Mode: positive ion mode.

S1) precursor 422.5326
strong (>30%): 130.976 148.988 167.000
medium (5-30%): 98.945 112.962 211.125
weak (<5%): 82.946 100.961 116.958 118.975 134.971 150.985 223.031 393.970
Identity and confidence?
Likely inorganic or metal-containing ion. Eluted at 0.2 min.

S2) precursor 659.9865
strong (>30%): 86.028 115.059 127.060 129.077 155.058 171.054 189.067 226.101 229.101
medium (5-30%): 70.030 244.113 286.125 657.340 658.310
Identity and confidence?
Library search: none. No formula scored well. Eluted at 0.2 min.

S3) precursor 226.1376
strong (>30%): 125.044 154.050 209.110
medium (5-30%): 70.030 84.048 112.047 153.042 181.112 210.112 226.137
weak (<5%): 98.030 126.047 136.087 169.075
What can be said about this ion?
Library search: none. No formula scored well. Neutral losses: NH3 to 209.110. Eluted at 0.2 min.

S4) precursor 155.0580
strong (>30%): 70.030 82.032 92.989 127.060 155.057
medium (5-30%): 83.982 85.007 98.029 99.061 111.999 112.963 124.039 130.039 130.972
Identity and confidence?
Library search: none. No formula scored well. Fragments with one fitting formula: 124.039 C6H6NO2+. Eluted at 0.4 min.

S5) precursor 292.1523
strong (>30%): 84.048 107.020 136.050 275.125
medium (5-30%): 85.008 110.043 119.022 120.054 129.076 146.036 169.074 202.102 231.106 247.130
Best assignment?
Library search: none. No formula scored well. Neutral losses: NH3 to 275.125, CH3NO to 247.130. Eluted at 0.4 min.

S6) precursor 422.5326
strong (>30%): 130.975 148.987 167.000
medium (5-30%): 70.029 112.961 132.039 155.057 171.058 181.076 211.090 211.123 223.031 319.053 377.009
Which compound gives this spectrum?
Likely inorganic or metal-containing ion. Eluted at 0.5 min.

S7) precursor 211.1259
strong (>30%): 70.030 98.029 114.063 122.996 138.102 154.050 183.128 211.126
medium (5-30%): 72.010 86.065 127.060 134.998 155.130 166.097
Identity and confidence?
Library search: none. No formula scored well. Eluted at 0.7 min.

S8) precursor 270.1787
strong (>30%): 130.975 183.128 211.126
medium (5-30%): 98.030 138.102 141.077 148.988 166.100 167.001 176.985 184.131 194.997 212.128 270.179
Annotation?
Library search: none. No formula scored well. Eluted at 0.9 min.

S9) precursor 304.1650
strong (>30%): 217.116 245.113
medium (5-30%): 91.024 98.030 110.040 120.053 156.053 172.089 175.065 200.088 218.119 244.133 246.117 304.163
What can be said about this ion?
Likely magnesium adduct ion: MgC14H29O3Cl+. Eluted at 1.0 min.

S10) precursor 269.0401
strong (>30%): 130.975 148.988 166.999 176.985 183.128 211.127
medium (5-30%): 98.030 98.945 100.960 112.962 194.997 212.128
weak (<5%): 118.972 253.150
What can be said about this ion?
Likely inorganic or metal-containing ion. Eluted at 1.1 min.

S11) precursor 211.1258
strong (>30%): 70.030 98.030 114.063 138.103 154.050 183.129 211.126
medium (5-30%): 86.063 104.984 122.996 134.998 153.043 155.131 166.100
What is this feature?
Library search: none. No formula scored well. Eluted at 1.3 min.

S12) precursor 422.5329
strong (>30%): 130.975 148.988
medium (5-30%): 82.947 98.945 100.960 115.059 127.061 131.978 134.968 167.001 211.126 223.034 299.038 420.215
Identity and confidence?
Likely inorganic or metal-containing ion. Eluted at 1.3 min.

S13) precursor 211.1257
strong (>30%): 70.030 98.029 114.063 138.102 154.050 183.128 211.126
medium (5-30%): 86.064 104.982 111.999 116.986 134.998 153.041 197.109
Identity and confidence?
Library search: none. No formula scored well. Eluted at 1.8 min.

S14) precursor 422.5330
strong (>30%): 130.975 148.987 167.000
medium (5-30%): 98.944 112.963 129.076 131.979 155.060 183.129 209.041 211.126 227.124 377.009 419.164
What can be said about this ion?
Likely inorganic or metal-containing ion. Eluted at 2.0 min.

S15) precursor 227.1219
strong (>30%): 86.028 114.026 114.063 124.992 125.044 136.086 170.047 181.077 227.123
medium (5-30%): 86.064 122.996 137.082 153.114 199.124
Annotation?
The ion at 114.063 would be the monomer if this is a proton-bound dimer. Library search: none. No formula scored well. Fragments with one fitting formula: 153.114 C7H13N4+. Eluted at 2.1 min.

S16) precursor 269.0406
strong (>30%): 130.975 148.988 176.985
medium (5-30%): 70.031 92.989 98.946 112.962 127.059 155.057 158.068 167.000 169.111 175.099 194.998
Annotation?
Likely inorganic or metal-containing ion. Eluted at 2.2 min.

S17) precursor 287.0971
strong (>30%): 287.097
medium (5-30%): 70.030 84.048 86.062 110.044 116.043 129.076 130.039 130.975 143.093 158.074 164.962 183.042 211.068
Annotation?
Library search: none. No formula scored well. Fragments with one fitting formula: 143.093 C5H11N4O+. Eluted at 2.2 min.

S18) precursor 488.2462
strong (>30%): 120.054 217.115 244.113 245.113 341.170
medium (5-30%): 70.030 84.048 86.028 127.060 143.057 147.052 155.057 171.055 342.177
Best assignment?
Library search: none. No formula scored well. Eluted at 2.3 min.

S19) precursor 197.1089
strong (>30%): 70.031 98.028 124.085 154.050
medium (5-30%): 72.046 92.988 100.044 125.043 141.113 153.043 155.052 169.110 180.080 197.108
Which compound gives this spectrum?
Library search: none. No formula scored well. Eluted at 2.3 min.

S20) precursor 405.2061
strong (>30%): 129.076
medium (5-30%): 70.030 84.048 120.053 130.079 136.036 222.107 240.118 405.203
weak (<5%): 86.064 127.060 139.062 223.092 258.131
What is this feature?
Likely magnesium adduct ion: MgC14H34N2O8Na+. Eluted at 2.4 min.

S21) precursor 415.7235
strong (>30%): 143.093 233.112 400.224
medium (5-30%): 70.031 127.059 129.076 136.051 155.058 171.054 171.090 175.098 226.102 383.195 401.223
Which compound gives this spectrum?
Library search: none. No formula scored well. Fragments with one fitting formula: 143.093 C5H11N4O+. Eluted at 2.4 min.

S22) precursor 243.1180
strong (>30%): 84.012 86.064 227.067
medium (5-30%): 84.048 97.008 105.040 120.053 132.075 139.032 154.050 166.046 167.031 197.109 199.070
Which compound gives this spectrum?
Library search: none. No formula scored well. Eluted at 2.5 min.

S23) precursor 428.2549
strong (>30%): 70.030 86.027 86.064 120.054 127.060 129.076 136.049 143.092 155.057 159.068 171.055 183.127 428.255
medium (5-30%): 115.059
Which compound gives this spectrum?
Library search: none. No formula scored well. Eluted at 2.5 min.

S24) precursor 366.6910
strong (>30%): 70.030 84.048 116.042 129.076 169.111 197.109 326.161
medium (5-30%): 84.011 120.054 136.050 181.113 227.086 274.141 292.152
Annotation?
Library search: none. No formula scored well. Fragments with one fitting formula: 136.050 C6H6N3O+. Eluted at 2.5 min.

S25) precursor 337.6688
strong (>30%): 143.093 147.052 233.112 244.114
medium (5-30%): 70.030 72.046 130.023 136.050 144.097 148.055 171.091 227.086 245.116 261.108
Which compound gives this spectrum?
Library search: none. No formula scored well. Eluted at 2.6 min.

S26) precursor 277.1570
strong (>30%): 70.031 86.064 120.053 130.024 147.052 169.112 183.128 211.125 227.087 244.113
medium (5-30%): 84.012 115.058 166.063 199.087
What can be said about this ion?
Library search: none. No formula scored well. Eluted at 2.7 min.

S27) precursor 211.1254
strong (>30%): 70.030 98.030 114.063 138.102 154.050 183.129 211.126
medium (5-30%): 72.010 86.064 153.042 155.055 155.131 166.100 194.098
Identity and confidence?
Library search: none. No formula scored well. Neutral losses: NH3 to 194.098, CO to 183.129. Eluted at 2.7 min.

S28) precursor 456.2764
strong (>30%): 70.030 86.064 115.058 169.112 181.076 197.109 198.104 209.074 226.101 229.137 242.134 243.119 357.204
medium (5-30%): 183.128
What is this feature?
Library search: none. No formula scored well. Eluted at 2.7 min.

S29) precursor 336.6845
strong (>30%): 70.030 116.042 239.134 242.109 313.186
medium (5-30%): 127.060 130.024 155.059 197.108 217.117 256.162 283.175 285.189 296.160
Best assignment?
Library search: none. No formula scored well. Eluted at 2.8 min.

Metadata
Organism listed for the study: Skin microbe isolates
Acquired on: impact HD
Material: culture extract of skin isolate
Setting: human skin isolate
Extract: SPE HLB, 100% MeOH elution
Medium: TSB
Project: Human Skin Microbiome Isolates
